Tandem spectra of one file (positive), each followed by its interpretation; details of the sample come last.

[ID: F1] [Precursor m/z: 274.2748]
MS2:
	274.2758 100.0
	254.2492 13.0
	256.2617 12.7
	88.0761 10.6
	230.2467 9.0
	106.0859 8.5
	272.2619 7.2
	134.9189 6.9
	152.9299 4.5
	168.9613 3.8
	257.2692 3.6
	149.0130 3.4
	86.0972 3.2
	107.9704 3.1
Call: The ion is C16H36NO2+. Elutes at 258 s.

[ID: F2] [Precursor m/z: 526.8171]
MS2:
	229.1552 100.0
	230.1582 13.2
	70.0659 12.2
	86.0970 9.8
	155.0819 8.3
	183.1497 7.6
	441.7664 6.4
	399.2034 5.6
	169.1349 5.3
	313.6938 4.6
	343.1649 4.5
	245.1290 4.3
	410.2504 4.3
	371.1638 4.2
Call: Low-mass fragments fit 169.1349 C9H17N2O+, 86.0970 C5H12N+, 70.0659 C4H8N+. Elutes at 198 s.

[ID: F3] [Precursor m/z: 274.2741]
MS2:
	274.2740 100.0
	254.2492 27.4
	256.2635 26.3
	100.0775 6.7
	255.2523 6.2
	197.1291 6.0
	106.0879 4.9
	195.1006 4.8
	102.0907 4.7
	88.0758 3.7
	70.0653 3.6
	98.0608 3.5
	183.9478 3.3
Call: The ion is C16H36NO2+. Elutes at 257 s.

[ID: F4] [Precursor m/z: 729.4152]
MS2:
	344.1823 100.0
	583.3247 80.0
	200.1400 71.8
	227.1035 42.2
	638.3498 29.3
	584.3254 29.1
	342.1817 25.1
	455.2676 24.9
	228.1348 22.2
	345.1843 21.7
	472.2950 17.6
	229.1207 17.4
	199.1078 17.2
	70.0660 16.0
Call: Losses from the precursor: C3H9NO2 to 638.3498. Low-mass fragments fit 70.0660 C4H8N+. Elutes at 223 s.

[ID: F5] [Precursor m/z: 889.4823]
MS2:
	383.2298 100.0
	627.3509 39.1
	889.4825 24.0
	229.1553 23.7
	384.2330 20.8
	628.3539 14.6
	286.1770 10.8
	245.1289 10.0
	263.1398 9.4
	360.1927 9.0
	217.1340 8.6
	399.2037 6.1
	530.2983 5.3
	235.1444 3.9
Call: [M+H]+ of C46H64N8O10; a weak lead is CCC(C)C(NC(=O)C1CCCN1C(=O)CNC(=O)C1CCCN1C(=O)C(Cc1ccccc1)NC(=O)C1CCCN1C(=O)C(Cc1ccc(O)cc1)NC(=O)C(N)C(C)C)C(=O)O or something close to it. Likely class: Carboxylic acids and derivatives. Estimated probability 0.51. Elutes at 202 s.
Possible structures for C46H64N8O10 [M+H]+ (probability): CCC(C)C(NC(=O)C1CCCN1C(=O)CNC(=O)C1CCCN1C(=O)C(Cc1ccccc1)NC(=O)C1CCCN1C(=O)C(Cc1ccc(O)cc1)NC(=O)C(N)C(C)C)C(=O)O (0.38) | none of these (0.62)
Fragment ions: 217.1340 C13H17N2O+ | 229.1553 C11H21N2O3+ | 245.1289 C14H17N2O2+ | 263.1398 C14H19N2O3+ | 889.4825 precursor

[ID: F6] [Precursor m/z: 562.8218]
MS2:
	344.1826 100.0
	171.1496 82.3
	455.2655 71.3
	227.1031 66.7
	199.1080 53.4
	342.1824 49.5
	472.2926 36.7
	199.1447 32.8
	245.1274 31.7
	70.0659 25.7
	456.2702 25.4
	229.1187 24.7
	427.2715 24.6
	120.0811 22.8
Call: Low-mass fragments fit 120.0811 C8H10N+, 70.0659 C4H8N+. Elutes at 204 s.

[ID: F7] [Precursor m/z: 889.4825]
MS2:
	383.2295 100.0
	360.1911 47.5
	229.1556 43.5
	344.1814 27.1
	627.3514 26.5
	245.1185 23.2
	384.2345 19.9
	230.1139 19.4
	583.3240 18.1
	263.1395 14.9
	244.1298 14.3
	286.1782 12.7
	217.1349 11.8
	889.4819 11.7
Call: [M+H]+ of C46H64N8O10; a weak lead is CCC(C)C(NC(=O)C1CCCN1C(=O)CNC(=O)C1CCCN1C(=O)C(Cc1ccccc1)NC(=O)C1CCCN1C(=O)C(Cc1ccc(O)cc1)NC(=O)C(N)C(C)C)C(=O)O or something close to it. Likely class: Carboxylic acids and derivatives. A better scan would help confirm this. Estimated probability 0.51. Elutes at 211 s.
Possible structures for C46H64N8O10 [M+H]+ (probability): CCC(C)C(NC(=O)C1CCCN1C(=O)CNC(=O)C1CCCN1C(=O)C(Cc1ccccc1)NC(=O)C1CCCN1C(=O)C(Cc1ccc(O)cc1)NC(=O)C(N)C(C)C)C(=O)O (0.34) | none of these (0.66)
Fragment ions: 217.1349 C13H17N2O+ | 229.1556 C11H21N2O3+ | 245.1185 C15H17O3+ | 263.1395 C14H19N2O3+ | 889.4819 precursor

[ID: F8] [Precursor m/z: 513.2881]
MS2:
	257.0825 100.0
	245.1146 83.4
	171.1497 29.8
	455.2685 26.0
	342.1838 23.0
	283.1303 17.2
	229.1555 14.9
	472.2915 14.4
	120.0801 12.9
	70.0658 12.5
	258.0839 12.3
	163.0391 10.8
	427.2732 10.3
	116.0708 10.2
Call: Low-mass fragments fit 116.0708 C5H10NO2+, 70.0658 C4H8N+. Elutes at 199 s.

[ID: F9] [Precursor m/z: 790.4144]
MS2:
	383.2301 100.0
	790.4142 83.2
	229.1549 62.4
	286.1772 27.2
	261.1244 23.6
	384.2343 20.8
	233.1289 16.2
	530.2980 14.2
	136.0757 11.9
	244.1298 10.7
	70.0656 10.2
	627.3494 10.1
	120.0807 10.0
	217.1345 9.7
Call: Likely CCC(C)C(NC(=O)C1CCCN1C(=O)CNC(=O)C1CCCN1C(=O)C(Cc1ccccc1)NC(=O)C1CCCN1C(=O)C(N)Cc1ccc(O)cc1)C(=O)O or a close isomer (C41H55N7O9, [M+H]+). Estimated probability 0.71. Elutes at 201 s.
Possible structures for C41H55N7O9 [M+H]+ (probability): CCC(C)C(NC(=O)C1CCCN1C(=O)CNC(=O)C1CCCN1C(=O)C(Cc1ccccc1)NC(=O)C1CCCN1C(=O)C(N)Cc1ccc(O)cc1)C(=O)O (0.71) | none of these (0.29)
Fragment ions: 70.0656 C4H8N+ | 120.0807 C8H10N+ | 136.0757 C8H10NO+ | 217.1345 C13H17N2O+ | 229.1549 C11H21N2O3+ | 233.1289 C13H17N2O2+ | 261.1244 C14H17N2O3+ | 790.4142 precursor

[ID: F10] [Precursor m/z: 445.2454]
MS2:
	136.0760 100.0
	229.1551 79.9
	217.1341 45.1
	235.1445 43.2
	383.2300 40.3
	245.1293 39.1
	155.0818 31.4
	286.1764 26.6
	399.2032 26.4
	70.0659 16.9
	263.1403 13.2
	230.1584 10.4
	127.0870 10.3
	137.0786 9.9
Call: Losses from the precursor: C2H6O to 399.2032. Low-mass fragments fit 70.0659 C4H8N+. Elutes at 203 s.

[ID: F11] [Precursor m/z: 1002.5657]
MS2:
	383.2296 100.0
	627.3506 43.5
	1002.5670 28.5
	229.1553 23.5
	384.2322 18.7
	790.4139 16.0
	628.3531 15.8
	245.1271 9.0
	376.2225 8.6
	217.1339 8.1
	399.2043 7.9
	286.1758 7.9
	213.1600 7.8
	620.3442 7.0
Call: Likely formula C52H75N9O11 ([M+H]+, ion C52H76N9O11+). Estimated probability 0.88. Elutes at 212 s.
Fragment ions: 213.1600 C11H21N2O2+ | 217.1339 C13H17N2O+ | 229.1553 C11H21N2O3+ | 1002.5670 precursor

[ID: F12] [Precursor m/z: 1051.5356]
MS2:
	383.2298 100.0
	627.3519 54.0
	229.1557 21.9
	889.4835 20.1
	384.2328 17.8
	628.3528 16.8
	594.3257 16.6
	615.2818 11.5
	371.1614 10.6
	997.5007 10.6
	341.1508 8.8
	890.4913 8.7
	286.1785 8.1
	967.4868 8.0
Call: Losses from the precursor: 3 H2O to 997.5007, C6H10O5 to 889.4835. Elutes at 201 s.

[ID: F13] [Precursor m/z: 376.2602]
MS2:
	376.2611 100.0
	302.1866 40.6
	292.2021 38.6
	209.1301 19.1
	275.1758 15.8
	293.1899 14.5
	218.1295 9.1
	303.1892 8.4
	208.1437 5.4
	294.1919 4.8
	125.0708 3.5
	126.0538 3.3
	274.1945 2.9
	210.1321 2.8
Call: Likely CC(C)(C)C(=O)Nc1cc(NC(=O)C(C)(C)C)cc(NC(=O)C(C)(C)C)c1 (C21H33N3O3, [M+H]+). Likely class: Benzene and substituted derivatives. Estimated probability 0.71. Elutes at 266 s.
Possible structures for C21H33N3O3 [M+H]+ (probability): CC(C)(C)C(=O)Nc1cc(NC(=O)C(C)(C)C)cc(NC(=O)C(C)(C)C)c1 (0.71) | none of these (0.29)
Fragment ions: 125.0708 C6H9N2O+ | 208.1437 C11H18N3O+ | 209.1301 C11H17N2O2+ | 218.1295 C12H16N3O+ | 275.1758 C16H23N2O2+ (*c1cc(NC(=O)C(C)(C)C)cc(NC(=O)C(C)(C)C)c1) | 292.2021 C16H26N3O2+ (*Nc1cc(NC(=O)C(C)(C)C)cc(NC(=O)C(C)(C)C)c1) | 302.1866 C17H24N3O2+ (loss of C4H10O) | 376.2611 precursor

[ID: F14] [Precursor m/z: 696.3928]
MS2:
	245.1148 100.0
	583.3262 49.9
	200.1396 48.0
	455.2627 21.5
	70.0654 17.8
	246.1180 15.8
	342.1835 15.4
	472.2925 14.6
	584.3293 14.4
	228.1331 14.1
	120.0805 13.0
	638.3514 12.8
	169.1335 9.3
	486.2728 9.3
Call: Low-mass fragments fit 120.0805 C8H10N+, 70.0654 C4H8N+. Elutes at 220 s.

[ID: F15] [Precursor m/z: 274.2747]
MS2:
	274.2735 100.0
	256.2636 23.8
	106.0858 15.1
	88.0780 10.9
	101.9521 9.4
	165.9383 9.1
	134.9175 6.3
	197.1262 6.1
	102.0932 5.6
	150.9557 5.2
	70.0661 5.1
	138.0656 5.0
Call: Likely formula C16H35NO2 ([M+H]+, ion C16H36NO2+). Elutes at 255 s.

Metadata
MS platform: impact HD
Study design: Four human gut bacteria were grown anaerobically for 48 h in diluted BHI medium, some with a mix of reference chemical compounds added. Extracts were analysed by LC-MS/MS to find microbial biotransformation of the compounds. Uninoculated medium controls are included.
Medium: diluted BHI
Treatment: reference chemical compound mix
Extract: methanol-water (4:1)
Time: 48 h
Setting: anaerobic
Material: culture medium
Run type: medium control
Study: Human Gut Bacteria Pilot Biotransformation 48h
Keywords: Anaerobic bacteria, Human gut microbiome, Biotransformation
